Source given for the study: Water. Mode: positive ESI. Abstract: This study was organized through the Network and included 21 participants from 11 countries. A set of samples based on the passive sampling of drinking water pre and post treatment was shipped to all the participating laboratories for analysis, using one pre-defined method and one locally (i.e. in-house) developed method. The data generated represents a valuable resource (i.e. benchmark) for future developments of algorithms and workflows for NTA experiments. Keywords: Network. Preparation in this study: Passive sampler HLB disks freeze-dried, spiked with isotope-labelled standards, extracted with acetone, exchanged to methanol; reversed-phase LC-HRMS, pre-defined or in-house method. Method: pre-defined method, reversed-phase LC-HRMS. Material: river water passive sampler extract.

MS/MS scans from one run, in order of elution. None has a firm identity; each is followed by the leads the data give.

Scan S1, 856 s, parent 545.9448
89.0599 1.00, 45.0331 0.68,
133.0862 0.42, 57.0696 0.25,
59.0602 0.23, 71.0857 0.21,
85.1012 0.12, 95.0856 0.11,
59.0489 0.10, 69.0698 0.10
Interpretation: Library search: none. No formula scored well. Fragments with one fitting formula: 95.0856 C7H11+, 89.0599 C4H9O2+, 85.1012 C6H13+, 71.0857 C5H11+, 69.0698 C5H9+, 59.0602 C2H7N2+, 59.0489 C3H7O+, 57.0696 C4H9+, 45.0331 C2H5O+. Often a marker: 89.0599 (polyethylene glycol unit); isomers are possible.

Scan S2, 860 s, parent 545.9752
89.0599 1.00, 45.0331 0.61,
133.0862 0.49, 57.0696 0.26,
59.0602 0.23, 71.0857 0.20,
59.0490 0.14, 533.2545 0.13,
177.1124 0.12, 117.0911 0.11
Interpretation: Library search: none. No formula scored well. Fragments with one fitting formula: 117.0911 C6H13O2+, 89.0599 C4H9O2+, 71.0857 C5H11+, 59.0602 C2H7N2+, 59.0490 C3H7O+, 57.0696 C4H9+, 45.0331 C2H5O+. Often a marker: 89.0599 (polyethylene glycol unit); isomers are possible.

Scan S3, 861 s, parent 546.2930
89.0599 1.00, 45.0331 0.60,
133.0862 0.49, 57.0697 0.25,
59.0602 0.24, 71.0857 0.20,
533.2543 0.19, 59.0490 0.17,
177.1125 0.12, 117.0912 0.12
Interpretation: Tentative composition C27H40N5O7+. The call may need more than this one scan. Confidence 0.68.
Peak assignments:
  m/z 45.0331 C2H5O+
  m/z 57.0697 C4H9+
  m/z 59.0490 C3H7O+
  m/z 59.0602 C2H7N2+
  m/z 71.0857 C5H11+
  m/z 117.0912 C6H13O2+

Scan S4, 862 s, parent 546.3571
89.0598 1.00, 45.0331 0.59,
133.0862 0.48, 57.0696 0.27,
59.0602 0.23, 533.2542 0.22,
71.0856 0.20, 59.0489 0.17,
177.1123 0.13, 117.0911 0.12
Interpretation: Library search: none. No formula scored well. Fragments with one fitting formula: 117.0911 C6H13O2+, 89.0598 C4H9O2+, 71.0856 C5H11+, 59.0602 C2H7N2+, 59.0489 C3H7O+, 57.0696 C4H9+, 45.0331 C2H5O+. Often a marker: 89.0598 (polyethylene glycol unit); isomers are possible.

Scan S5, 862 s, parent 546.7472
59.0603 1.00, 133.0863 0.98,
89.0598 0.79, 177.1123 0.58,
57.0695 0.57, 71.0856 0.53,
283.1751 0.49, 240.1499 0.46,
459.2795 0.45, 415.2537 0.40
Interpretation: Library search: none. No formula scored well. Fragments with one fitting formula: 89.0598 C4H9O2+, 71.0856 C5H11+, 59.0603 C2H7N2+, 57.0695 C4H9+. Often a marker: 89.0598 (polyethylene glycol unit); isomers are possible.

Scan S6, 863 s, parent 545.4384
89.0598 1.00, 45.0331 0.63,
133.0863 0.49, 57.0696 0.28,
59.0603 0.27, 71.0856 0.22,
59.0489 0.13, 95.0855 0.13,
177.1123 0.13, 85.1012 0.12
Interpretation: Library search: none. No formula scored well. Fragments with one fitting formula: 95.0855 C7H11+, 89.0598 C4H9O2+, 85.1012 C6H13+, 71.0856 C5H11+, 59.0603 C2H7N2+, 59.0489 C3H7O+, 57.0696 C4H9+, 45.0331 C2H5O+. Often a marker: 89.0598 (polyethylene glycol unit); isomers are possible.

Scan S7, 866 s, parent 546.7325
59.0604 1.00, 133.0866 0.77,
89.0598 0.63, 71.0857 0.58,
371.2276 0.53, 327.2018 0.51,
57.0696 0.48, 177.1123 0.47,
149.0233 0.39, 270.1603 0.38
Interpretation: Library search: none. No formula scored well. Fragments with one fitting formula: 89.0598 C4H9O2+, 71.0857 C5H11+, 59.0604 C2H7N2+, 57.0696 C4H9+. Often a marker: 89.0598 (polyethylene glycol unit); isomers are possible.

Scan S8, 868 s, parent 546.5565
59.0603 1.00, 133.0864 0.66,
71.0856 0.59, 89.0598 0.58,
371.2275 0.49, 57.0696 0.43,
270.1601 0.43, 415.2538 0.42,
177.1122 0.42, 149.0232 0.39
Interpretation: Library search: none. No formula scored well. Fragments with one fitting formula: 89.0598 C4H9O2+, 71.0856 C5H11+, 59.0603 C2H7N2+, 57.0696 C4H9+. Often a marker: 89.0598 (polyethylene glycol unit); isomers are possible.

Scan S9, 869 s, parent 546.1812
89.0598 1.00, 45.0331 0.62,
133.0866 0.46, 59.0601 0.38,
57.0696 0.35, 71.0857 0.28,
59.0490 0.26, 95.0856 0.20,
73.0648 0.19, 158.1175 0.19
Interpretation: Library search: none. No formula scored well. Fragments with one fitting formula: 158.1175 C8H16NO2+, 95.0856 C7H11+, 89.0598 C4H9O2+, 73.0648 C4H9O+, 71.0857 C5H11+, 59.0601 C2H7N2+, 59.0490 C3H7O+, 57.0696 C4H9+, 45.0331 C2H5O+. Often a marker: 89.0598 (polyethylene glycol unit); isomers are possible.

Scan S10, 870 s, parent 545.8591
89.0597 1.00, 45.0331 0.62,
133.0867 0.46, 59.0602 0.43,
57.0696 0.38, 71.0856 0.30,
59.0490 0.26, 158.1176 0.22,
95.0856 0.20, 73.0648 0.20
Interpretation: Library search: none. No formula scored well. Fragments with one fitting formula: 158.1176 C8H16NO2+, 95.0856 C7H11+, 89.0597 C4H9O2+, 73.0648 C4H9O+, 71.0856 C5H11+, 59.0602 C2H7N2+, 59.0490 C3H7O+, 57.0696 C4H9+, 45.0331 C2H5O+. Often a marker: 89.0597 (polyethylene glycol unit); isomers are possible.

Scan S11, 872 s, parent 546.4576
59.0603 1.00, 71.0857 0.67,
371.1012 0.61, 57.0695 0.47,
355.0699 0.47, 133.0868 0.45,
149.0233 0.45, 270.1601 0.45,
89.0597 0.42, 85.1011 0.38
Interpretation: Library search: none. No formula scored well. Fragments with one fitting formula: 89.0597 C4H9O2+, 85.1011 C6H13+, 71.0857 C5H11+, 59.0603 C2H7N2+, 57.0695 C4H9+. Often a marker: 89.0597 (polyethylene glycol unit); isomers are possible.

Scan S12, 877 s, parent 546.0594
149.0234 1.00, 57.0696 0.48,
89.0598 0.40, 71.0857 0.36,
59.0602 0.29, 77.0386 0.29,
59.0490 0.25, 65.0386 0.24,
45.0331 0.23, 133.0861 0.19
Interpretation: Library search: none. No formula scored well. Fragments with one fitting formula: 89.0598 C4H9O2+, 77.0386 C6H5+, 71.0857 C5H11+, 65.0386 C5H5+, 59.0602 C2H7N2+, 59.0490 C3H7O+, 57.0696 C4H9+, 45.0331 C2H5O+. Often a marker: 89.0598 (polyethylene glycol unit); isomers are possible.

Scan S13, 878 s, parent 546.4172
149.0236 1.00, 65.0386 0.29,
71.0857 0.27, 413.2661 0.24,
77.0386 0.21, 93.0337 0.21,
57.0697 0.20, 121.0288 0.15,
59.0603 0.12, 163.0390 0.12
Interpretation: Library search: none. Candidate ion formulas, none certain: C30H60NO5S+, score 0.12. Fragments with one fitting formula: 93.0337 C6H5O+, 77.0386 C6H5+, 71.0857 C5H11+, 65.0386 C5H5+, 59.0603 C2H7N2+, 57.0697 C4H9+.

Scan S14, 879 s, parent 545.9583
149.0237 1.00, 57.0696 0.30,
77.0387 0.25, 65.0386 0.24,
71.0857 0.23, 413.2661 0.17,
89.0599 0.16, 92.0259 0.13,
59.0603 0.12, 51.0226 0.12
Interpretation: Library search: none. No formula scored well. Fragments with one fitting formula: 89.0599 C4H9O2+, 77.0387 C6H5+, 71.0857 C5H11+, 65.0386 C5H5+, 59.0603 C2H7N2+, 57.0696 C4H9+, 51.0226 C4H3+. Often a marker: 89.0599 (polyethylene glycol unit); isomers are possible.

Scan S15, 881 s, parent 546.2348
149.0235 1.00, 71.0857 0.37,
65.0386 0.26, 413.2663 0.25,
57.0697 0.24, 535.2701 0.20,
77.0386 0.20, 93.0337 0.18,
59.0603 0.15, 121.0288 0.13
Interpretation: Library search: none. No formula scored well. Fragments with one fitting formula: 93.0337 C6H5O+, 77.0386 C6H5+, 71.0857 C5H11+, 65.0386 C5H5+, 59.0603 C2H7N2+, 57.0697 C4H9+.

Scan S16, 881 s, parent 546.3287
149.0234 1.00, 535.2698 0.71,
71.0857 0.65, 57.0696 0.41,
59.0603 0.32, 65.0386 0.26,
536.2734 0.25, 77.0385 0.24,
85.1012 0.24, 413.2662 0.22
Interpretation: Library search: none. No formula scored well. Fragments with one fitting formula: 85.1012 C6H13+, 77.0385 C6H5+, 71.0857 C5H11+, 65.0386 C5H5+, 59.0603 C2H7N2+, 57.0696 C4H9+.

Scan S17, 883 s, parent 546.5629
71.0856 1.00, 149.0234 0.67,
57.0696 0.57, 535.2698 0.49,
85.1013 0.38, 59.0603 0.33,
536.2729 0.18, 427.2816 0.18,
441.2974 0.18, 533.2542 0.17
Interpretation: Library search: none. No formula scored well. Fragments with one fitting formula: 85.1013 C6H13+, 71.0856 C5H11+, 59.0603 C2H7N2+, 57.0696 C4H9+.

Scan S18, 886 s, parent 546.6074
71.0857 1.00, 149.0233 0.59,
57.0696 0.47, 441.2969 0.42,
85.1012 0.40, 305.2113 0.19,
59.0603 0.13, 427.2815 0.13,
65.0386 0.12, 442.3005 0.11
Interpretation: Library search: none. No formula scored well. Fragments with one fitting formula: 85.1012 C6H13+, 71.0857 C5H11+, 65.0386 C5H5+, 59.0603 C2H7N2+, 57.0696 C4H9+.

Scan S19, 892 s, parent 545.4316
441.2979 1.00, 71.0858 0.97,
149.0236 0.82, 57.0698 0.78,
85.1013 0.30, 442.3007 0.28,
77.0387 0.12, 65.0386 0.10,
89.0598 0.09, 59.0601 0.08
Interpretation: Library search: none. No formula scored well. Fragments with one fitting formula: 89.0598 C4H9O2+, 85.1013 C6H13+, 77.0387 C6H5+, 71.0858 C5H11+, 65.0386 C5H5+, 59.0601 C2H7N2+, 57.0698 C4H9+.

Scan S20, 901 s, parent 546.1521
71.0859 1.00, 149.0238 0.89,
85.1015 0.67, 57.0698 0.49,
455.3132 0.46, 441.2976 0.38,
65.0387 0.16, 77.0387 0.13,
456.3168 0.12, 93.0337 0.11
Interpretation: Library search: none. Candidate ion formulas, none certain: C31H25NNaO7+, score 0.11. Fragments with one fitting formula: 93.0337 C6H5O+, 85.1015 C6H13+, 77.0387 C6H5+, 71.0859 C5H11+, 65.0387 C5H5+, 57.0698 C4H9+.

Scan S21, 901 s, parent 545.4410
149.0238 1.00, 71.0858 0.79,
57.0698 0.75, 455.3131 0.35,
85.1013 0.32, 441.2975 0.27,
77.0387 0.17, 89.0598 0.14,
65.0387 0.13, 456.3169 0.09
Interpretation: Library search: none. No formula scored well. Fragments with one fitting formula: 89.0598 C4H9O2+, 85.1013 C6H13+, 77.0387 C6H5+, 71.0858 C5H11+, 65.0387 C5H5+, 57.0698 C4H9+.

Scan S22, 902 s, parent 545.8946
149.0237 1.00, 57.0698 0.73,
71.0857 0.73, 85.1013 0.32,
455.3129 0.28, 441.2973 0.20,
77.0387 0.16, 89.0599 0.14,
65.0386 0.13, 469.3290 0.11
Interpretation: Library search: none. No formula scored well. Fragments with one fitting formula: 89.0599 C4H9O2+, 85.1013 C6H13+, 77.0387 C6H5+, 71.0857 C5H11+, 65.0386 C5H5+, 57.0698 C4H9+.

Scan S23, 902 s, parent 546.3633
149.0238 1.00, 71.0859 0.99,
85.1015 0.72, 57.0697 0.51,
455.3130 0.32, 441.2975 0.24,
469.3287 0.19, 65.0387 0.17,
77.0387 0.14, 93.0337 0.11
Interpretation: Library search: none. No formula scored well. Fragments with one fitting formula: 93.0337 C6H5O+, 85.1015 C6H13+, 77.0387 C6H5+, 71.0859 C5H11+, 65.0387 C5H5+, 57.0697 C4H9+.

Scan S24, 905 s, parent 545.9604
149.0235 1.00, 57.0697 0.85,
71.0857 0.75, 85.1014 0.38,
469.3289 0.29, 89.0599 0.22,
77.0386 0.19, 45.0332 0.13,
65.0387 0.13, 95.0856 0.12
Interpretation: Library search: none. No formula scored well. Fragments with one fitting formula: 95.0856 C7H11+, 89.0599 C4H9O2+, 85.1014 C6H13+, 77.0386 C6H5+, 71.0857 C5H11+, 65.0387 C5H5+, 57.0697 C4H9+, 45.0332 C2H5O+. Often a marker: 89.0599 (polyethylene glycol unit); isomers are possible.

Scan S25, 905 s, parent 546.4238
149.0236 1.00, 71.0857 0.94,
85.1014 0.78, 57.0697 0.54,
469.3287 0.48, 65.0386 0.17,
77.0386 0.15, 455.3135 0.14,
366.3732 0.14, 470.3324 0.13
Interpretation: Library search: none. No formula scored well. Fragments with one fitting formula: 85.1014 C6H13+, 77.0386 C6H5+, 71.0857 C5H11+, 65.0386 C5H5+, 57.0697 C4H9+.

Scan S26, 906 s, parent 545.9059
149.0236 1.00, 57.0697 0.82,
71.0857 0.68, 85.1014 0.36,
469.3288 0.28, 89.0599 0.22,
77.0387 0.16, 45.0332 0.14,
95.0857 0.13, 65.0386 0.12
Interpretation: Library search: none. No formula scored well. Fragments with one fitting formula: 95.0857 C7H11+, 89.0599 C4H9O2+, 85.1014 C6H13+, 77.0387 C6H5+, 71.0857 C5H11+, 65.0386 C5H5+, 57.0697 C4H9+, 45.0332 C2H5O+. Often a marker: 89.0599 (polyethylene glycol unit); isomers are possible.

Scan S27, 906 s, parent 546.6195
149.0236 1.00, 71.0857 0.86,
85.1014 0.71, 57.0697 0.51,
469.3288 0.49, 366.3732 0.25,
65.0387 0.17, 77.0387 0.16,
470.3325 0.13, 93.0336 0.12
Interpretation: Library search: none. No formula scored well. Fragments with one fitting formula: 93.0336 C6H5O+, 85.1014 C6H13+, 77.0387 C6H5+, 71.0857 C5H11+, 65.0387 C5H5+, 57.0697 C4H9+.

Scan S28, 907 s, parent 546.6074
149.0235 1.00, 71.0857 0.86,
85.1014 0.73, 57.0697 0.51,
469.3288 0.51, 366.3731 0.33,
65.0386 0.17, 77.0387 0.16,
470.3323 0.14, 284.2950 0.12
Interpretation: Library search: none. No formula scored well. Fragments with one fitting formula: 85.1014 C6H13+, 77.0387 C6H5+, 71.0857 C5H11+, 65.0386 C5H5+, 57.0697 C4H9+.

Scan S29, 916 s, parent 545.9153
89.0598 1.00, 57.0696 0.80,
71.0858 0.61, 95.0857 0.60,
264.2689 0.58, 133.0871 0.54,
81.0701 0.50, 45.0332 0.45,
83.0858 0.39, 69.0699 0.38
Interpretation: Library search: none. No formula scored well. Fragments with one fitting formula: 95.0857 C7H11+, 89.0598 C4H9O2+, 83.0858 C6H11+, 81.0701 C6H9+, 71.0858 C5H11+, 69.0699 C5H9+, 57.0696 C4H9+, 45.0332 C2H5O+. Often a marker: 89.0598 (polyethylene glycol unit); isomers are possible.

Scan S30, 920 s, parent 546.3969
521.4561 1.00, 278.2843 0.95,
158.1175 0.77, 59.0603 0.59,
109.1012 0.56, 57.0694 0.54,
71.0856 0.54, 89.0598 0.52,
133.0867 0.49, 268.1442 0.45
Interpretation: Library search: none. No formula scored well. Fragments with one fitting formula: 158.1175 C8H16NO2+, 109.1012 C8H13+, 89.0598 C4H9O2+, 71.0856 C5H11+, 59.0603 C2H7N2+. Often a marker: 89.0598 (polyethylene glycol unit); isomers are possible.

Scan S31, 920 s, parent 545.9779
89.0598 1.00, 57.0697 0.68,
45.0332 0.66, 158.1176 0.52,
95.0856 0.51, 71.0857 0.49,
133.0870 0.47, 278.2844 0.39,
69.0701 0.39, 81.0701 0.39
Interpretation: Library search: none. No formula scored well. Fragments with one fitting formula: 158.1176 C8H16NO2+, 95.0856 C7H11+, 89.0598 C4H9O2+, 81.0701 C6H9+, 71.0857 C5H11+, 69.0701 C5H9+, 57.0697 C4H9+, 45.0332 C2H5O+. Often a marker: 89.0598 (polyethylene glycol unit); isomers are possible.

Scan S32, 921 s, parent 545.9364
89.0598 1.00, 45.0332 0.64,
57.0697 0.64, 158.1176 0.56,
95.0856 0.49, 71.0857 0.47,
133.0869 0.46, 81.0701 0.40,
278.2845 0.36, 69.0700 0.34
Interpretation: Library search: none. No formula scored well. Fragments with one fitting formula: 158.1176 C8H16NO2+, 95.0856 C7H11+, 89.0598 C4H9O2+, 81.0701 C6H9+, 71.0857 C5H11+, 69.0700 C5H9+, 57.0697 C4H9+, 45.0332 C2H5O+. Often a marker: 89.0598 (polyethylene glycol unit); isomers are possible.

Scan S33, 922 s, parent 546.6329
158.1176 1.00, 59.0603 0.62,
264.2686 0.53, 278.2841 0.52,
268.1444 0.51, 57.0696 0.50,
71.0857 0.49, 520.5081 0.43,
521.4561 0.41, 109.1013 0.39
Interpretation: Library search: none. No formula scored well. Fragments with one fitting formula: 158.1176 C8H16NO2+, 109.1013 C8H13+, 71.0857 C5H11+, 59.0603 C2H7N2+, 57.0696 C4H9+.

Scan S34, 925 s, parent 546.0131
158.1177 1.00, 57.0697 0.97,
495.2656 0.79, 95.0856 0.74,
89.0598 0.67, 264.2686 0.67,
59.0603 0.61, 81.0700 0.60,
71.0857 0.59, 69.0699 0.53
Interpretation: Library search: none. No formula scored well. Fragments with one fitting formula: 158.1177 C8H16NO2+, 95.0856 C7H11+, 89.0598 C4H9O2+, 81.0700 C6H9+, 71.0857 C5H11+, 69.0699 C5H9+, 59.0603 C2H7N2+, 57.0697 C4H9+. Often a marker: 89.0598 (polyethylene glycol unit); isomers are possible.
